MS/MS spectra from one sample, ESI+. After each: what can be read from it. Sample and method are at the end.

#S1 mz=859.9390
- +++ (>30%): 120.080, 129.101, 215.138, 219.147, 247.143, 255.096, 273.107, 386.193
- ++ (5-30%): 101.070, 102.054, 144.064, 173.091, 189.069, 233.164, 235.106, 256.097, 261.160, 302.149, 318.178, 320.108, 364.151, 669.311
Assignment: Fragments with one fitting formula: 120.080 C8H10N+, 102.054 C4H8NO2+, 101.070 C4H9N2O+. Often a marker: 120.080 (phenylalanine immonium); isomers are possible. It comes off at 472 s.

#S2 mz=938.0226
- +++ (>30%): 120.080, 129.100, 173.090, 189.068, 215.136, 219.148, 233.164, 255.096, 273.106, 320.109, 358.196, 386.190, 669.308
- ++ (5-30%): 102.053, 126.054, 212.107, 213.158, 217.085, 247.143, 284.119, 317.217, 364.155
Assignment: Fragments with one fitting formula: 120.080 C8H10N+, 102.053 C4H8NO2+. Often a marker: 120.080 (phenylalanine immonium); isomers are possible. It comes off at 474 s.

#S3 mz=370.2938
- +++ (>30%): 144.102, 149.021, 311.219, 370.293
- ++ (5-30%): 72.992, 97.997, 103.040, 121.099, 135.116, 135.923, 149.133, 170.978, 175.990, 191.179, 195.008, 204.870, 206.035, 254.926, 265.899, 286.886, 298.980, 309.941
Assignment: Ion formula probably C21H40NO4+. Much of the strong signal is not assigned to this ion. It comes off at 476 s.

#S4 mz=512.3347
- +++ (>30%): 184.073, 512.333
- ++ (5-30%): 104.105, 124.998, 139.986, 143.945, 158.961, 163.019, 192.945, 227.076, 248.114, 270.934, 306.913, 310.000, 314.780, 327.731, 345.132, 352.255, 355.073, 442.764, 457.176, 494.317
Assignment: Ion formula probably C24H51NO8P+. It comes off at 486 s.

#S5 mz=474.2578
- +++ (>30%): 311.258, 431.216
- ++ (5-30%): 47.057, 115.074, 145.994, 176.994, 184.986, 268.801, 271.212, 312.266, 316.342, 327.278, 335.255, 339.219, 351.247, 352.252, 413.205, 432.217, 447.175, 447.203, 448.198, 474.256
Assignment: Probably LPE 16:1, C21H42NO7P, as [M+Na]+. (p = 0.76). It comes off at 489 s.

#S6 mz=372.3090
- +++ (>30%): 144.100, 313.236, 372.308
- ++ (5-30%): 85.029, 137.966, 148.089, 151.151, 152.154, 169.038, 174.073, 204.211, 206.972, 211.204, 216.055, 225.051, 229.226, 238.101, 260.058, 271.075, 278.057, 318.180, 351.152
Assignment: Fragments: 313.236 C18H33O4+, 211.204 C14H27O+, 85.029 C4H5O2+. Ion formula C21H42NO4+; adduct and structure open. It comes off at 502 s.

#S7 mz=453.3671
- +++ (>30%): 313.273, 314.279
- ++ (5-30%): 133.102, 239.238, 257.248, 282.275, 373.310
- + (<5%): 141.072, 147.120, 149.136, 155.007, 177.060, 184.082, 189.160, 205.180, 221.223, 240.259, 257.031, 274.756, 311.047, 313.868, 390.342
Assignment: Ranked ion formulas (unconfirmed): C26H49N2O4+ (54% of fragment height). Fragments with one fitting formula: 133.102 C10H13+. It comes off at 509 s.

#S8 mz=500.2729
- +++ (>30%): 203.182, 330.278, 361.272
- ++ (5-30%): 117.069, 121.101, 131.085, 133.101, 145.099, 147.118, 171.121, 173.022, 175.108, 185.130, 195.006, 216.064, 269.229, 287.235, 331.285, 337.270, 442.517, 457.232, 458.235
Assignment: Probably LPE 18:2, C23H44NO7P, as [M+Na]+. A better scan would help confirm this. (p = 0.70). It comes off at 509 s.

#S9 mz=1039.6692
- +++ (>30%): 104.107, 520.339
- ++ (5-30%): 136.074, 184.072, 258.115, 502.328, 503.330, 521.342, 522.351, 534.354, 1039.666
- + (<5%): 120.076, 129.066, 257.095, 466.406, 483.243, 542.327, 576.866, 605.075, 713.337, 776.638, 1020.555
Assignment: Ion formula probably C52H101N2O14P2+. Another ion of the same compound would help confirm this. Much of the strong signal is not assigned to this ion. It comes off at 511 s.

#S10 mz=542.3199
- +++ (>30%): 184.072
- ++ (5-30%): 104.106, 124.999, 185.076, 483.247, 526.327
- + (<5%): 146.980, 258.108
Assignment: Probably LPC 20:5, C28H48NO7P, as [M+H]+. (p = 0.81). It comes off at 512 s.

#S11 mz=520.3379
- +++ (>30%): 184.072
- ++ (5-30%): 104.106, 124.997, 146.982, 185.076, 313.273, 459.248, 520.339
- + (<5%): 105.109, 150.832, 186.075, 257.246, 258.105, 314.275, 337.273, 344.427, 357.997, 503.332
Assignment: C26H51NO7P+; most likely C26H50NO7P as [M+H]+. No structure assigned. Likely class: Glycerophospholipids. (p = 0.96). It comes off at 516 s.

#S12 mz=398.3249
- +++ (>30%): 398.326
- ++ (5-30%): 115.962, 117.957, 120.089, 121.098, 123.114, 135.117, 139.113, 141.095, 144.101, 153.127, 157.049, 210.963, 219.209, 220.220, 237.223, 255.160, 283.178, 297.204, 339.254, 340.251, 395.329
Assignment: Ion formula C23H44NO4+; adduct and structure open. It comes off at 520 s.

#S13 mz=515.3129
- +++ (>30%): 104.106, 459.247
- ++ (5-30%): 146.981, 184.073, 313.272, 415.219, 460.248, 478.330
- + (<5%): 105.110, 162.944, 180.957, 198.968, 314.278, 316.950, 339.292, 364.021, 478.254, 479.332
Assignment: Precursor loses C4H8 to 459.247. Fragments with one fitting formula: 104.106 C5H14NO+. Often a marker: 104.106 (choline); isomers are possible. It comes off at 525 s.

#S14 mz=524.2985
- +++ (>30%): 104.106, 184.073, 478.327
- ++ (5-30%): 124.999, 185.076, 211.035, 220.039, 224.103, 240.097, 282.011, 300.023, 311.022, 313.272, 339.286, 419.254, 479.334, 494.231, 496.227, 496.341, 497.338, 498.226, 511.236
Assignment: C24H47NO9P+; most likely C24H46NO9P as [M+H]+. No structure assigned. Likely class: Glycerophospholipids. A better scan would help confirm this. (p = 0.92). It comes off at 525 s.

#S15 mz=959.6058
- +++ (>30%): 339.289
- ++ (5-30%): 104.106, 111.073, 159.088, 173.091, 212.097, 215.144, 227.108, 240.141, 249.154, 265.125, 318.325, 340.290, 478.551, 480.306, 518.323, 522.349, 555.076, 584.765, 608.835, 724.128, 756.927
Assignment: Ion formula probably C46H93N2O14P2+. A better scan would help confirm this. (p = 0.73). It comes off at 528 s.

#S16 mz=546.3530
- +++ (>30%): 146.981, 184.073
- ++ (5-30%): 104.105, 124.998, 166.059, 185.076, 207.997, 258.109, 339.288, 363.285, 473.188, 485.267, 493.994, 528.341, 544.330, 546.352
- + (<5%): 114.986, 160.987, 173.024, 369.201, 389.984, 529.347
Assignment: Ion formula C28H53NO7P+; adduct and structure open. Likely class: Glycerophospholipids. A better scan would help confirm this. (p = 0.97). It comes off at 530 s.

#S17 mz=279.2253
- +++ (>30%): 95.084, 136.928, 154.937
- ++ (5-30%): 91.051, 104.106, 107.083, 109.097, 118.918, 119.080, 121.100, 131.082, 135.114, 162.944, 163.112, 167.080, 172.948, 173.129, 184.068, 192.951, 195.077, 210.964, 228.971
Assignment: Fragments with one fitting formula: 104.106 C5H14NO+. It comes off at 535 s.

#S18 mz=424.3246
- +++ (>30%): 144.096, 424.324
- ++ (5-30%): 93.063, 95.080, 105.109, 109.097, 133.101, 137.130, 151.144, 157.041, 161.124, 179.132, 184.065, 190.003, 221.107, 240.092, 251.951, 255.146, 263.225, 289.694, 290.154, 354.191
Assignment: Fragments with one fitting formula: 133.101 C10H13+. It comes off at 537 s.

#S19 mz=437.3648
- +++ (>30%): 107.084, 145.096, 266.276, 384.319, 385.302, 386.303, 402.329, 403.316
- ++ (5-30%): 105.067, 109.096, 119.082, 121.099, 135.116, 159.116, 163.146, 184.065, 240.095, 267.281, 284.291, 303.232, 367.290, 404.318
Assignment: Precursor loses H2O + NH3 to 402.329. Fragments with one fitting formula: 159.116 C12H15+, 145.096 C6H13N2O2+, 135.116 C10H15+. It comes off at 539 s.

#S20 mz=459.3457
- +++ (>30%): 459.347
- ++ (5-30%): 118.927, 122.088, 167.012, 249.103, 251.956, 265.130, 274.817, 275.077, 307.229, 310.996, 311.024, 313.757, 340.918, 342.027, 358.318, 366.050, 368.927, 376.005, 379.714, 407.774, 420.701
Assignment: Ion formula probably C29H47O4+. It comes off at 540 s.

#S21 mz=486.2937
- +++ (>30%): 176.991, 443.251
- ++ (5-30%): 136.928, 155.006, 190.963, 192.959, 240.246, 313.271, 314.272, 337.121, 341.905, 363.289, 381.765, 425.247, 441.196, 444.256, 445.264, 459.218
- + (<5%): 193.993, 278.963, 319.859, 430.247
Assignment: Tentatively the lipid LPE O-18:2 (C23H46NO6P, [M+Na]+). (p = 0.59). It comes off at 546 s.

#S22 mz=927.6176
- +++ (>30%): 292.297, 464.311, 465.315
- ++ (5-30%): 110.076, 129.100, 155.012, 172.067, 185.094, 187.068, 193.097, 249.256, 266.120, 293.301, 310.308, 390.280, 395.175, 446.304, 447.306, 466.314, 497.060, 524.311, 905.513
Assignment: Ion formula probably C46H93N2O12P2+. Another ion of the same compound would help confirm this. (p = 0.82). It comes off at 548 s.

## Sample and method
Source: Homo sapiens
Mass spectrometer: maXis
Run details: method: aqueous extract, maXis; material: gastrointestinal mucosal biopsy or stool
Study: Human dataset
Accession: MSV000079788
